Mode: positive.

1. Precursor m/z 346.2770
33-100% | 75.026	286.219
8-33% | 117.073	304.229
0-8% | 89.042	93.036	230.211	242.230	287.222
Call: Ranked ion formulas (unconfirmed): C19H40NO2S+ (82% of fragment height). Top candidate: [M+H]+ of C19H39NO2S. Assuming C19H40NO2S+: peaks explained: 304.229 C16H34NO2S+, 286.219 C16H32NOS+, 230.211 C13H28NO2+, 117.073 C6H13S+, 93.036 C3H9OS+, 75.026 C3H7S+. Neutral losses: C3H6 to 304.229. tR 411 s.

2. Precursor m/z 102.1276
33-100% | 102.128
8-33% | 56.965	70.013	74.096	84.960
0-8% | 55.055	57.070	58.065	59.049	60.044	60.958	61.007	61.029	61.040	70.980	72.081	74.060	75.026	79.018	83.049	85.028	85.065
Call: Ion formula C6H16N+; adduct and structure open. tR 411 s.

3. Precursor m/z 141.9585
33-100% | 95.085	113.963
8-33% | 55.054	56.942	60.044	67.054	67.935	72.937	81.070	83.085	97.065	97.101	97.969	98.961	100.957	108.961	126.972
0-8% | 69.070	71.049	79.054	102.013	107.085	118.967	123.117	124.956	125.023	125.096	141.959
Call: Probably not a sample metabolite as such: iron adduct ion, FeC3H4NO2+. Estimated probability 0.97. tR 411 s.

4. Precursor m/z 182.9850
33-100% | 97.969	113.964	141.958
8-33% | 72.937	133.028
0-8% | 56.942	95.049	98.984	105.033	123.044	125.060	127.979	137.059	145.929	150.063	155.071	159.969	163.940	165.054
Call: Reads as inorganic or metal-containing ion. Estimated probability 0.80. tR 412 s.

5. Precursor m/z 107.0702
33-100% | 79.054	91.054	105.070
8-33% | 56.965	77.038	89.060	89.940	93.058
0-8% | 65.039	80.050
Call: Ion formula C4H11O3+; adduct and structure open. Much of the strong signal is not assigned to this ion. tR 413 s.

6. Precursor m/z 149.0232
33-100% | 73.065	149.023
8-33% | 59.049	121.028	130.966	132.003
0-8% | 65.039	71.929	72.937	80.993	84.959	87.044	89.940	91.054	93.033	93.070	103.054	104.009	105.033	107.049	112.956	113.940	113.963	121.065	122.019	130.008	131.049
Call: Best ion formula, uncertain: C8H5O3+. May be an in-source fragment. tR 414 s.

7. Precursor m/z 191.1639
33-100% | 59.049 [C3H7O+]	105.963
8-33% | 57.070 [C4H9+]	125.964	149.952	154.967	174.055
0-8% | 73.065 [C4H9O+]	83.929	84.959	101.059	108.962	113.940	119.049	126.972	131.086	131.930	131.950	136.921	145.101	149.024	154.932	173.095
Call: Likely formula C10H22O3 ([M+H]+, ion C10H23O3+). Class: Organooxygen compounds. Estimated probability 0.82. tR 414 s.
Chance of each structure for C10H22O3 [M+H]+: 1-(1-butoxypropan-2-yloxy)propan-2-ol, CCCCOCC(C)OCC(C)O, p=0.18 | 2-(2-butoxypropoxy)propan-1-ol, CCCCOC(C)COC(C)CO, p=0.05 | not listed, p=0.77

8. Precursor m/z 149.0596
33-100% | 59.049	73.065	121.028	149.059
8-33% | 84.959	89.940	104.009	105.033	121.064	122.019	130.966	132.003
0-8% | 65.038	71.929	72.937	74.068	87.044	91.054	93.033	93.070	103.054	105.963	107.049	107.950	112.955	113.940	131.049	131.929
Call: Ion formula C9H9O2+; adduct and structure open. tR 415 s.

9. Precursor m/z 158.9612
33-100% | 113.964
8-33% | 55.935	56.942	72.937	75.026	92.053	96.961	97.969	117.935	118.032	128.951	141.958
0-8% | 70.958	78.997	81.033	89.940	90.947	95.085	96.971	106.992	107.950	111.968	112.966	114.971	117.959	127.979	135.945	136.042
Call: Reads as inorganic or metal-containing ion. Estimated probability 0.80. tR 415 s.

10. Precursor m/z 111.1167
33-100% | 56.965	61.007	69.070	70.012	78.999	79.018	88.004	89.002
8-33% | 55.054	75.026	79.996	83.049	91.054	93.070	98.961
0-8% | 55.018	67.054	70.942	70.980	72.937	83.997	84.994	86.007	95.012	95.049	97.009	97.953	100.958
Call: Ion formula C8H15+; adduct and structure open. A better scan would help confirm this. Much of the strong signal is not assigned to this ion. tR 415 s.

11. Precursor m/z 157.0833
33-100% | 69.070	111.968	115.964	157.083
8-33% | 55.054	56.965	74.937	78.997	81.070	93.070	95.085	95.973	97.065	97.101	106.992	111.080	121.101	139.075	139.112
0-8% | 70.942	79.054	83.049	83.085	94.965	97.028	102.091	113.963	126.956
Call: Best ion formula, uncertain: C6H14NaO3+. This ion alone may not settle the call. Much of the strong signal is not assigned to this ion. tR 415 s.

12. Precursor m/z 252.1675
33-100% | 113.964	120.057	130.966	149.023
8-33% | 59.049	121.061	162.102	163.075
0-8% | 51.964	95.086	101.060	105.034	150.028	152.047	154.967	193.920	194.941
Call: Best ion formula, uncertain: C15H23O3+. What was isolated is the M+1 isotope of that ion. tR 416 s.

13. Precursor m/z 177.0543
33-100% | 149.023 [C8H5O3+ loss of C2H4]
8-33% | 96.961	113.963	114.971	117.935	128.951	135.945
0-8% | 55.935	70.958	72.937	75.026	81.034	88.968	89.940	107.950	118.032	120.081	131.085	141.959	150.026	158.961	159.945	177.054 [C10H9O3+ (precursor)]
Call: Tentatively Monoethyl phthalate, CCOC(=O)c1ccccc1C(=O)O (C10H10O4, [M+H-H2O]+). Estimated probability 0.52. tR 416 s.
Chance of each structure for C10H10O4 [M+H-H2O]+: Monoethyl phthalate, CCOC(=O)c1ccccc1C(=O)O, p=0.52 | not listed, p=0.48

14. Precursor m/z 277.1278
33-100% | 157.049 [C7H9O4+]
8-33% | 115.039 [C5H7O3+]	129.018 [C5H5O4+]
0-8% | 105.018	111.007 [C5H3O3+]	115.964	133.049 [C5H9O4+]	139.002	158.053	195.912	213.922
Call: Likely Triethyl citrate, CCOC(=O)CC(O)(CC(=O)OCC)C(=O)OCC (C12H20O7, [M+H]+). Class: Carboxylic acids and derivatives. Estimated probability 0.76. tR 418 s.
Chance of each structure for C12H20O7 [M+H]+: Triethyl citrate, CCOC(=O)CC(O)(CC(=O)OCC)C(=O)OCC, p=0.76 | not listed, p=0.24

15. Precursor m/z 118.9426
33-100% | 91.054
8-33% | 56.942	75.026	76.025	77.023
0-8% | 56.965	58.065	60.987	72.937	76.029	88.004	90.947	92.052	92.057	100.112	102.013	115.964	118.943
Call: Unknown. tR 418 s.

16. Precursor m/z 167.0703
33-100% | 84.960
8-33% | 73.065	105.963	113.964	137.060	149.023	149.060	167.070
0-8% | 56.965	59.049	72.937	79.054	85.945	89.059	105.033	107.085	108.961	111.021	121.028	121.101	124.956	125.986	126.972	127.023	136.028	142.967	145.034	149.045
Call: Likely formula C9H10O3 ([M+H]+, ion C9H11O3+). Much of the strong signal is not assigned to this ion. tR 418 s.

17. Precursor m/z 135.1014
33-100% | 73.065 [C4H9O+ from *CCOCC]
8-33% | 89.060 [C4H9O2+ loss of C2H6O]
0-8% | 74.068	75.026	118.032
Call: Likely 2-(2-Ethoxyethoxy)ethanol, CCOCCOCCO (C6H14O3, [M+H]+). Class: Organooxygen compounds. Estimated probability 0.80. tR 419 s.
Chance of each structure for C6H14O3 [M+H]+: 2-(2-Ethoxyethoxy)ethanol, CCOCCOCCO, p=0.80 | not listed, p=0.20

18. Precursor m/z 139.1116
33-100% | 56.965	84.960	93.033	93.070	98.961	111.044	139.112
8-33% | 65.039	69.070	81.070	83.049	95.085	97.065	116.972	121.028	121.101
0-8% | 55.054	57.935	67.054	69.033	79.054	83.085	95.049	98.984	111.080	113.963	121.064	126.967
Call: Ion formula C9H15O+; adduct and structure open. Much of the strong signal is not assigned to this ion. tR 419 s.

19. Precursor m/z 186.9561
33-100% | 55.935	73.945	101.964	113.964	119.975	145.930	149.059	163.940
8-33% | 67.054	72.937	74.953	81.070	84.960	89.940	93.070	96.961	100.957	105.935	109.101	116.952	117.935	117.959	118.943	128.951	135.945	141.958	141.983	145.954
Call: Reads as inorganic or metal-containing ion. Estimated probability 0.80. tR 420 s.

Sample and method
Listed for the study as a whole: Aspergillaceae sp., Meruliaceae sp.
Acquired on: Q Exactive Plus
Study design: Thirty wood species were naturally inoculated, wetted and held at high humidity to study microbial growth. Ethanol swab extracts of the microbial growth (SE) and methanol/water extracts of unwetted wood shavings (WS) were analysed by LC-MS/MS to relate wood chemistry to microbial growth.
Material: unwetted wood shavings
Extract: 50/50 methanol/water
Study: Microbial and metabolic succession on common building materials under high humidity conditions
